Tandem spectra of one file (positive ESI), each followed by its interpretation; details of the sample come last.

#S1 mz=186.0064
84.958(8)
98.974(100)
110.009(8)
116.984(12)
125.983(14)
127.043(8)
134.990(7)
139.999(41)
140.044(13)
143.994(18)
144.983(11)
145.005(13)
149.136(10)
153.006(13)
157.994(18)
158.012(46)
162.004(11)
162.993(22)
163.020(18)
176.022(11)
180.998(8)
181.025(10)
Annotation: Probably not a sample metabolite as such: calcium adduct ion, CaC6H7N2ONa+. It comes off at 0.6 min.

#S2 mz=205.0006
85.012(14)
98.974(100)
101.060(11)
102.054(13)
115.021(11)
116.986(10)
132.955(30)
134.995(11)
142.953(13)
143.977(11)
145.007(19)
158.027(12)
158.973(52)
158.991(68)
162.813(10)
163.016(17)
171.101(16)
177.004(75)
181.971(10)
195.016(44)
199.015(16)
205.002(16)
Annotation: Best ion formula, uncertain: C6H6ClN2O4+. A better scan would help confirm this. It comes off at 0.6 min.

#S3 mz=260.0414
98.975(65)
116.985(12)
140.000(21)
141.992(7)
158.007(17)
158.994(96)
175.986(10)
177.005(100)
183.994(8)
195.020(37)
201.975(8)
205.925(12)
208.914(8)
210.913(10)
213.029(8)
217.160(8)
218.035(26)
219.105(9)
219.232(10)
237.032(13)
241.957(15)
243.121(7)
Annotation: Probably not a sample metabolite as such: calcium adduct ion, CaC8H14NO6+. It comes off at 0.6 min.

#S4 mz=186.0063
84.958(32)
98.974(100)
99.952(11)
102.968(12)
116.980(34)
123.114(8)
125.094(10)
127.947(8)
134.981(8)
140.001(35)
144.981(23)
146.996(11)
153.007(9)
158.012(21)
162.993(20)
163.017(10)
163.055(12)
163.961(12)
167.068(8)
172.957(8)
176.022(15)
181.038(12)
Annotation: Probably not a sample metabolite as such: calcium adduct ion, CaC6H7N2ONa+. It comes off at 0.6 min.

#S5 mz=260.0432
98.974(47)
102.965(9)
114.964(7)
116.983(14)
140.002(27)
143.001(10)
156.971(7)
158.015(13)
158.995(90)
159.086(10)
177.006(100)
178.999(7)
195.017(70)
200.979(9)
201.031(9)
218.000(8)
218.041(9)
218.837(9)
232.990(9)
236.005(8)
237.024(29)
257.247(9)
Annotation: Probably not a sample metabolite as such: calcium adduct ion, CaC8H14NO6+. It comes off at 0.7 min.

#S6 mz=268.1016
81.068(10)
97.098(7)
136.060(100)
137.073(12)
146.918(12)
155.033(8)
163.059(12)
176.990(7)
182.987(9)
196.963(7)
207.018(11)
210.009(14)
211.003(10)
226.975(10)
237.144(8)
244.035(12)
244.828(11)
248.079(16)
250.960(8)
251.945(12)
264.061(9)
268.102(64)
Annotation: Best ion formula, uncertain: C10H14N5O4+. A better scan would help confirm this. It comes off at 0.7 min.

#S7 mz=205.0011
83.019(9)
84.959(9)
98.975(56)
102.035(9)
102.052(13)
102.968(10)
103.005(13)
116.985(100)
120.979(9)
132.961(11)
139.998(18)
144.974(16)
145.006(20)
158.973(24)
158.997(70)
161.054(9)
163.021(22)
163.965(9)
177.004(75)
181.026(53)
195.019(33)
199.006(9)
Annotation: Best ion formula, uncertain: C6H6ClN2O4+. It comes off at 0.7 min.

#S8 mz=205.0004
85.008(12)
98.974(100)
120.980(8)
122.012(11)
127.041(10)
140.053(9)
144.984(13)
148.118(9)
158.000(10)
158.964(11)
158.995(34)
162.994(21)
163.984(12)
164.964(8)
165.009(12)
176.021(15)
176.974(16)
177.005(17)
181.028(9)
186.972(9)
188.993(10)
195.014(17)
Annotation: Best ion formula, uncertain: C6H6ClN2O4+. It comes off at 0.7 min.

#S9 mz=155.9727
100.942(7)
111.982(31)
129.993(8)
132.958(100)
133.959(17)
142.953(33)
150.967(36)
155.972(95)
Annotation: Likely inorganic or metal-containing ion. It comes off at 0.7 min.

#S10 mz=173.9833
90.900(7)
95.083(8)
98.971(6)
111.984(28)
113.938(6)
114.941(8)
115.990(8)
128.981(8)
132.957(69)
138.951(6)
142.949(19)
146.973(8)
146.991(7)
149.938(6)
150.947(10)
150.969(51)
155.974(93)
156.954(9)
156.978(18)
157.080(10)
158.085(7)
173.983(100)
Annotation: Likely inorganic or metal-containing ion. It comes off at 0.7 min.

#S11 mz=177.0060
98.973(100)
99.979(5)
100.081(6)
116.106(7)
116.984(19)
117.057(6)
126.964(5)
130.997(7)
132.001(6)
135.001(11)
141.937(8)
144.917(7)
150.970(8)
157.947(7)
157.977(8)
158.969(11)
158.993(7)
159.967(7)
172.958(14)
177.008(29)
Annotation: Likely inorganic or metal-containing ion. A better scan would help confirm this. It comes off at 0.8 min.

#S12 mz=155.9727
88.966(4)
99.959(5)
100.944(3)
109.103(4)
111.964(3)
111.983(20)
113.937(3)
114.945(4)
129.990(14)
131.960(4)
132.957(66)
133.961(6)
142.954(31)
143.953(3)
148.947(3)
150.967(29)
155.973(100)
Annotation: Likely inorganic or metal-containing ion. It comes off at 0.8 min.

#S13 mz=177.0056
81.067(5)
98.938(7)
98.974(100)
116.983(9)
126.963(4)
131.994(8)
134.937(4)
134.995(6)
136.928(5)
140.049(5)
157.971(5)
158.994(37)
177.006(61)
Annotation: Likely inorganic or metal-containing ion. It comes off at 0.8 min.

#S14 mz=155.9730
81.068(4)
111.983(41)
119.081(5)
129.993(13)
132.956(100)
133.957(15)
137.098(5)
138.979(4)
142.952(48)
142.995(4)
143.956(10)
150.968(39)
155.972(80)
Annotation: Likely inorganic or metal-containing ion. It comes off at 0.8 min.

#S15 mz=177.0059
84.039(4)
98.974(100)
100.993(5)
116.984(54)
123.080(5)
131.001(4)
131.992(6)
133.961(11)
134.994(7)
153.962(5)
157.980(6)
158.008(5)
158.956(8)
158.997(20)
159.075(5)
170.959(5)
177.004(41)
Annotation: Likely inorganic or metal-containing ion. It comes off at 0.8 min.

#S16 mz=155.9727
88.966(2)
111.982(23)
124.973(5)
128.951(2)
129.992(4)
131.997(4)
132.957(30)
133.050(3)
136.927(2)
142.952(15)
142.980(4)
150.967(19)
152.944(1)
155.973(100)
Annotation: Likely inorganic or metal-containing ion. It comes off at 0.8 min.

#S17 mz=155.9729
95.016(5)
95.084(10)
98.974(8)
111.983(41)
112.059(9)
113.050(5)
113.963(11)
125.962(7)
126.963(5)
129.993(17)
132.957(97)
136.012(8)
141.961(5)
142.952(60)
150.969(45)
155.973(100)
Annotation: Likely inorganic or metal-containing ion. It comes off at 0.8 min.

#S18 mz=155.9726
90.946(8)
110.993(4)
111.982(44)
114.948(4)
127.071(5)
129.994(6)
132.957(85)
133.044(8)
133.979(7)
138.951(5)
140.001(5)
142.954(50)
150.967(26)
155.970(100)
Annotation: Likely inorganic or metal-containing ion. It comes off at 0.8 min.

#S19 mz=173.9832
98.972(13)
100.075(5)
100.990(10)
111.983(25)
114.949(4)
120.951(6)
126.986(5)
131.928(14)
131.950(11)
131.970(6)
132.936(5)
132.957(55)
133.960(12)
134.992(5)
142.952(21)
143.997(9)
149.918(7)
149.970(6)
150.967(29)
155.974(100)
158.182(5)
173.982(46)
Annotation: Likely inorganic or metal-containing ion. It comes off at 0.8 min.

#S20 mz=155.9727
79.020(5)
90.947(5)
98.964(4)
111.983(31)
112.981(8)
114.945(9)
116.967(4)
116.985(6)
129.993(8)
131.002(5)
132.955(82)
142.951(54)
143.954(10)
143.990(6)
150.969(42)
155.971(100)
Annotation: Likely inorganic or metal-containing ion. It comes off at 0.8 min.

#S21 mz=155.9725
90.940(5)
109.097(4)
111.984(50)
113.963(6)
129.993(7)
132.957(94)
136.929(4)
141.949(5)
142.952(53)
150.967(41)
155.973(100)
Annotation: Likely inorganic or metal-containing ion. It comes off at 0.8 min.

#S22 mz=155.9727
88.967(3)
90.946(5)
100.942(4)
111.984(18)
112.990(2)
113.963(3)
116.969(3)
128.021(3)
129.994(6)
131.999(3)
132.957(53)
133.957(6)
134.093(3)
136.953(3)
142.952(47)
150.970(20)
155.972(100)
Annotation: Likely inorganic or metal-containing ion. It comes off at 0.9 min.

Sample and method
Sample origin: Mus musculus
Mass spectrometer: maXis
Health: autism spectrum disorder model
Data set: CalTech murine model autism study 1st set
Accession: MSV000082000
